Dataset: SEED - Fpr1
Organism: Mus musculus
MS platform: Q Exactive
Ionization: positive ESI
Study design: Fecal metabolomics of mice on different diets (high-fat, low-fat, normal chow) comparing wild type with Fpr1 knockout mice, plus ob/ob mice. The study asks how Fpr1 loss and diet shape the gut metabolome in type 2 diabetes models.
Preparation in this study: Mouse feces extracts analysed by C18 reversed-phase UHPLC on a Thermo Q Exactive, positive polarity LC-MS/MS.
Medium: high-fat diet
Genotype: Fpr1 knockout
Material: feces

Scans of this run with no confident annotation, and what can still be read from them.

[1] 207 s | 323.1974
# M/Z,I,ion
59.050,71,C3H7O+
69.070,50,C5H9+
90.091,59,C4H12NO+
91.858,46,
108.081,623,C7H10N+
109.084,48,
115.075,75,C6H11O2+
137.108,44,C8H13N2+
150.092,49,C9H12NO+
166.086,203,C9H12NO2+
168.102,1000,C9H14NO2+
170.182,44,
180.102,462,C10H14NO2+
220.824,43,
233.154,143,C15H21O2+ (loss of C2H6N2O2)
305.184,173,
Annotation: Ion formula probably C17H27N2O4+. Confidence 0.64.

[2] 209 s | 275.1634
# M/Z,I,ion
81.070,37,C6H9+
84.960,36,
97.065,34,C6H9O+
99.987,57,
105.069,43,C8H9+
107.049,148,C7H7O+
109.065,36,C7H9O+
109.101,152,C8H13+
133.065,161,C9H9O+
147.080,474,C10H11O+
150.092,49,
159.080,177,C11H11O+
173.096,163,C12H13O+
210.951,216,
211.146,35,
229.159,311,C16H21O+ (loss of CH2O2)
257.154,50,C17H21O2+ (loss of H2O)
275.164,1000,C17H23O3+ precursor
Annotation: Tentatively Podocarpic acid, CC1(C(=O)O)CCCC2(C)c3cc(O)ccc3CCC12 (C17H22O3, [M+H]+). Class: Prenol lipids. Confidence 0.61.
Chance of each structure for C17H22O3 [M+H]+: 61% Podocarpic acid, CC1(C(=O)O)CCCC2(C)c3cc(O)ccc3CCC12 | 9% 13-Hydroxy-8,11,13-podocarpatrien-18-oic acid, CC1(C(=O)O)CCCC2(C)c3ccc(O)cc3CCC12 | 7% CC12CCC(=O)C=C1CCC1C2=CCCC1(C)C(=O)O | 23% not listed

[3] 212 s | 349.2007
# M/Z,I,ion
81.070,110,C6H9+
95.086,135,C7H11+
121.065,299,C8H9O+
133.101,107,C10H13+
161.096,106,C11H13O+
164.071,257,
180.102,80,
206.081,79,
224.091,1000,
225.163,87,C17H21+
227.179,82,C17H23+
243.175,476,C17H23O+
285.185,369,C19H25O2+ (loss of CH2O2 + H2O)
303.195,102,C19H27O3+ (loss of CH2O2)
313.216,134,
331.191,674,C20H27O4+ (loss of H2O)
331.225,91,
349.201,612,C20H29O5+ precursor
Annotation: C20H29O5+; most likely C20H28O5 as [M+H]+. No structure assigned. Confidence 0.83.

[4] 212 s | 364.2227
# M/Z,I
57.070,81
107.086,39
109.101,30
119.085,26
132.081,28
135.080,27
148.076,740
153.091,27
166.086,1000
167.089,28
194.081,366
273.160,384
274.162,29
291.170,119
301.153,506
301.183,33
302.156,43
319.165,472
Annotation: Neutral losses: C2H7N to 319.165, C3H9NO2 to 273.160. Ranked ion formulas (unconfirmed): C19H30N3O4+ 0.59. Top candidate: [M+H]+ of C19H29N3O4. Assuming C19H30N3O4+: assigned ions: 319.165 C17H23N2O4+, 301.153 C17H21N2O3+, 291.170 C16H23N2O3+, 273.160 C16H21N2O2+, 194.081 C10H12NO3+, 166.086 C9H12NO2+, 148.076 C9H10NO+, 57.070 C4H9+. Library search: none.

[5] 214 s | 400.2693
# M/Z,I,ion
145.101,124,C11H13+
147.117,149,C11H15+
159.117,188,C12H15+
161.132,360,C12H17+
233.118,118,
253.195,539,C19H25+
254.202,507,C19H26+•
255.209,128,
265.195,131,C20H25+
271.205,478,C19H27O+
272.211,98,
273.221,105,C19H29O+
283.203,164,
311.200,104,C21H27O2+ (loss of H11NO4)
329.210,1000,C21H29O3+ (loss of H9NO3)
330.214,144,
347.222,670,C21H31O4+ (loss of 2 H2O + NH3)
348.225,84,
Annotation: [M+NH4]+ of C21H34O6; a weak lead is CC12CCC(O)CC1CCC1C2C(O)CC2(C)C1CCC2(O)C(O)C(=O)O or something close to it. Class: Steroids and steroid derivatives. Confidence 0.52.
Chance of each structure for C21H34O6 [M+NH4]+: 37% CC12CCC(O)CC1CCC1C2C(O)CC2(C)C1CCC2(O)C(O)C(=O)O | 63% not listed

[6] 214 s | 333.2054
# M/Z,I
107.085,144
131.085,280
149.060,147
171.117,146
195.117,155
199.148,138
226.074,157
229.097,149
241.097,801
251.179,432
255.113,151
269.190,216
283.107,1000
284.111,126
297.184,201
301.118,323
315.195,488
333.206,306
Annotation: C20H29O4+; most likely C20H28O4 as [M+H]+. No structure assigned.

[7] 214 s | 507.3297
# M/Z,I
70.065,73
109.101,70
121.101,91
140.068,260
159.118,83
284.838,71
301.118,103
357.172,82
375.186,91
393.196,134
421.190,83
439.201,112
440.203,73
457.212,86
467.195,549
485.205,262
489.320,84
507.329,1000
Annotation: Neutral losses: H2O to 489.320. Fragments with one fitting formula: 121.101 C9H13+, 109.101 C8H13+, 70.065 C4H8N+. No formula scored well. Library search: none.

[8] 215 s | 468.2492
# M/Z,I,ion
110.071,47,C5H8N3+
140.069,25,
156.077,23,
271.143,27,
285.161,82,
343.165,188,C19H23N2O4+
344.173,1000,C19H24N2O4+•
345.178,111,
468.249,314,C26H34N3O5+ precursor
Annotation: Ion formula probably C26H34N3O5+. This spectrum alone may not be enough to confirm it. Confidence 0.59.

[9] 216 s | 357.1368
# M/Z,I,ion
81.070,56,C6H9+
95.086,57,C7H11+
105.069,55,C8H9+
109.065,152,C7H9O+
123.081,169,C8H11O+
133.101,45,C10H13+
147.117,53,C11H15+
151.076,53,C9H11O2+
169.101,62,C13H13+
171.117,255,C13H15+
211.147,204,C16H19+
229.159,996,C16H21O+
230.162,56,
275.164,1000,C17H23O3+ (loss of H2O3S)
276.167,134,
325.116,132,
339.234,66,
357.141,51,C17H25O6S+ precursor
Annotation: Ion formula probably C17H25O6S+. This ion alone may not settle the call. Confidence 0.86.

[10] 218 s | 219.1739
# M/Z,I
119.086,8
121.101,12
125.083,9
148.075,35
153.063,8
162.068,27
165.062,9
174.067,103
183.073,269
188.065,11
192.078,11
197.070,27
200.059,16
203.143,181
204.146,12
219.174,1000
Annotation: Ion formula probably C15H23O+. Possibly formed in the source.

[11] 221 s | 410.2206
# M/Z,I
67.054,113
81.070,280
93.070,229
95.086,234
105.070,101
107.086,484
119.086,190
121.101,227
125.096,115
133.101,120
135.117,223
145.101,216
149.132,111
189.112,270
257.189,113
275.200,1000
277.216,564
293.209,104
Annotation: Fragments with one fitting formula: 149.132 C11H17+, 145.101 C11H13+, 135.117 C10H15+, 133.101 C10H13+, 125.096 C8H13O+, 121.101 C9H13+, 119.086 C9H11+, 107.086 C8H11+, 105.070 C8H9+, 95.086 C7H11+, 93.070 C7H9+, 81.070 C6H9+, 67.054 C5H7+. No formula scored well. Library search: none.

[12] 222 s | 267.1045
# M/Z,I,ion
56.965,73,
59.050,58,C3H7O+
87.044,95,C4H7O2+
88.992,59,
91.054,52,C7H7+
96.006,65,
107.049,693,C7H7O+
133.064,243,C9H9O+
147.081,262,C10H11O+
159.080,74,C11H11O+
159.844,76,
173.096,80,C12H13O+ (loss of C2H6O2S)
188.119,76,C13H16O+•
207.769,60,
225.058,751,C11H13O3S+ (loss of C3H6)
244.139,71,
267.105,1000,C14H19O3S+ precursor
Annotation: Ion formula probably C14H19O3S+. Confidence 0.68.

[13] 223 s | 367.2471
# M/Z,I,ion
85.065,274,C5H9O+
90.976,230,
93.070,270,C7H9+
105.070,327,C8H9+
107.085,284,C8H11+
121.101,248,C9H13+
131.085,295,C10H11+
133.101,336,C10H13+
145.101,849,C11H13+
180.102,376,
273.184,655,C18H25O2+ (loss of C3H10O3)
285.184,1000,C19H25O2+ (loss of C2H10O3)
295.204,541,C21H27O+ (loss of H8O4)
303.195,328,C19H27O3+ (loss of C2H8O2)
313.215,870,C21H29O2+ (loss of 3 H2O)
331.189,730,
349.200,546,
349.240,260,
Annotation: C21H35O5+; most likely C21H34O5 as [M+H]+. No structure assigned. Confidence 0.84.
Chance of each structure for C21H34O5 [M+H]+: 49% Cortolone, CC12CCC(O)CC1CCC1C2C(=O)CC2(C)C1CCC2(O)C(O)CO | 51% not listed

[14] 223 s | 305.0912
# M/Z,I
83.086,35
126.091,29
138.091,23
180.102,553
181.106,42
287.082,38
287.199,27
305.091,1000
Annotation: Fragments with one fitting formula: 126.091 C7H12NO+, 83.086 C6H11+. No formula scored well. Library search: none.

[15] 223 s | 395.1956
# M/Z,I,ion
84.081,24,
107.086,29,
109.101,20,
120.081,73,C8H10N+
124.075,158,C7H10NO+
198.091,21,
212.107,59,C14H14NO+
226.122,79,C15H16NO+
254.117,26,
270.112,31,
271.120,1000,C16H17NO3+•
272.127,732,C16H18NO3+
273.132,65,
277.215,27,
297.184,21,
331.136,63,
331.237,24,
395.197,437,C23H27N2O4+ precursor
Annotation: Ion formula probably C23H27N2O4+. Confidence 0.81.

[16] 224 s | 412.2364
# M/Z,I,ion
67.055,285,C5H7+
71.086,167,C5H11+
81.070,472,C6H9+
83.086,175,C6H11+
95.086,448,C7H11+
97.101,376,C7H13+
99.080,206,C6H11O+
107.085,204,C8H11+
109.101,230,C8H13+
125.096,559,C8H13O+
151.112,139,C10H15O+
161.132,136,C12H17+
171.102,155,C9H15O3+
179.143,151,C12H19O+
189.112,822,C9H17O4+
277.216,1000,
279.231,667,
295.226,188,
Annotation: Ion formula probably C18H38NO7S+. Confidence 0.72.

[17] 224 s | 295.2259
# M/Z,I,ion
55.055,256,C4H7+
67.055,560,C5H7+
71.086,427,C5H11+
79.054,273,C6H7+
81.070,469,C6H9+
93.070,512,C7H9+
95.085,325,C7H11+
97.101,730,C7H13+
99.081,538,C6H11O+
107.085,411,C8H11+
109.101,296,C8H13+
125.096,668,C8H13O+
135.117,315,C10H15+
151.112,464,C10H15O+
187.111,506,
189.111,309,
267.105,1000,
277.216,868,C18H29O2+ (loss of H2O)
Annotation: Ion formula C18H31O3+; adduct and structure open. Confidence 0.91.

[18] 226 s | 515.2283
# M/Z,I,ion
120.081,740,C8H10N+
121.084,44,
126.022,82,
130.065,106,C9H8N+
132.081,169,C9H10N+
136.076,52,C8H10NO+
144.081,50,C10H10N+
147.092,170,C9H11N2+
159.092,377,C10H11N2+
169.076,42,C11H9N2+
170.060,49,C11H8NO+
175.087,1000,C10H11N2O+
187.087,289,C11H11N2O+
261.138,51,C18H17N2+
306.159,447,C19H20N3O+
307.163,49,
334.155,241,C20H20N3O2+
351.134,142,C20H19N2O4+
Annotation: Likely NC(Cc1ccccc1)C(=O)NC(Cc1c[nH]c2ccccc12)C(=O)NC(Cc1ccc(O)cc1)C(=O)O or a close isomer (C29H30N4O5, [M+H]+). Class: Polypeptides. Confidence 0.78.
Chance of each structure for C29H30N4O5 [M+H]+: 78% NC(Cc1ccccc1)C(=O)NC(Cc1c[nH]c2ccccc12)C(=O)NC(Cc1ccc(O)cc1)C(=O)O | 22% not listed

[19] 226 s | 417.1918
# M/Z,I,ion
81.070,25,
95.085,27,
140.822,21,
195.099,79,C9H16NaO3+
294.107,30,
294.136,128,
301.213,287,
302.217,23,
317.208,342,
318.211,41,
319.224,1000,C18H32NaO3+ (loss of H2O4S)
320.227,117,
335.220,102,C18H32NaO4+ (loss of H2O3S)
353.229,39,
359.708,20,
Annotation: Ion formula probably C18H34NaO7S+. Confidence 0.66.
Chance of each structure for C18H34O7S [M+Na]+: 8% 8-(3-octyloxiran-2-yl)-8-sulfooctaneperoxoic acid, CCCCCCCCC1OC1C(CCCCCCC(=O)OO)S(=O)(=O)O | 7% 9-(3-heptyloxiran-2-yl)-9-sulfononaneperoxoic acid, CCCCCCCC1OC1C(CCCCCCCC(=O)OO)S(=O)(=O)O | 6% 10-hydroxy-11-(3-pentyloxiran-2-yl)-9-sulfoundecanoic acid, CCCCCC1OC1CC(O)C(CCCCCCCC(=O)O)S(=O)(=O)O | 79% not listed

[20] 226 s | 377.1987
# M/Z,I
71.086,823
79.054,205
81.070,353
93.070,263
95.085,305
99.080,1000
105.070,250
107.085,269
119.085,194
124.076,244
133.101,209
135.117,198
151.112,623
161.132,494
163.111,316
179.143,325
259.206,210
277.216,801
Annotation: Fragments with one fitting formula: 161.132 C12H17+, 151.112 C10H15O+, 135.117 C10H15+, 133.101 C10H13+, 124.076 C7H10NO+, 119.085 C9H11+, 107.085 C8H11+, 105.070 C8H9+, 99.080 C6H11O+, 95.085 C7H11+, 93.070 C7H9+, 81.070 C6H9+, 79.054 C6H7+, 71.086 C5H11+. Ranked ion formulas (unconfirmed): C21H30ClN2O2+ 0.46; C20H30N2O3P+ 0.20. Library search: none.

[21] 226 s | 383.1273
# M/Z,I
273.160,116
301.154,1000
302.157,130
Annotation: Ranked ion formulas (unconfirmed): C17H23N2O6S+ 0.32. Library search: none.

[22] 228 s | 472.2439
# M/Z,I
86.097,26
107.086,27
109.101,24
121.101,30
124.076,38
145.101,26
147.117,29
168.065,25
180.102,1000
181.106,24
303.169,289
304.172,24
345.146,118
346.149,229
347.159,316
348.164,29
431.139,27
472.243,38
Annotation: Ranked ion formulas (unconfirmed): C25H34N3O6+ 0.25. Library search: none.

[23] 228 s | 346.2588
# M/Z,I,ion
60.045,1000,
99.080,33,
109.101,21,
139.112,41,C9H15O+
142.122,34,
155.107,50,C9H15O2+
160.133,107,C8H18NO2+
173.117,129,C9H17O3+
196.133,31,
211.133,33,
232.154,58,C11H22NO4+
293.211,21,
346.259,213,C18H36NO5+ precursor
Annotation: Ion formula C18H36NO5+; adduct and structure open. This scan alone may not settle the call. Confidence 0.93.

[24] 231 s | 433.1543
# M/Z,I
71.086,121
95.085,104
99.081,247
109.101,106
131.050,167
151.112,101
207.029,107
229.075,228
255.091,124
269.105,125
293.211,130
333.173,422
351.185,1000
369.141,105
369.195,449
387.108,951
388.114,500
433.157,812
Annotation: Fragments with one fitting formula: 151.112 C10H15O+, 109.101 C8H13+, 99.081 C6H11O+, 95.085 C7H11+, 71.086 C5H11+. No formula scored well. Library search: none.

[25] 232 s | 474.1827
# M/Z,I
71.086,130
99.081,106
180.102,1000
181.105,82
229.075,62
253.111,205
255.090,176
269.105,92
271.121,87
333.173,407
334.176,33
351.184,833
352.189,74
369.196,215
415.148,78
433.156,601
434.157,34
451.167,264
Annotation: Fragments with one fitting formula: 99.081 C6H11O+, 71.086 C5H11+. No formula scored well. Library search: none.
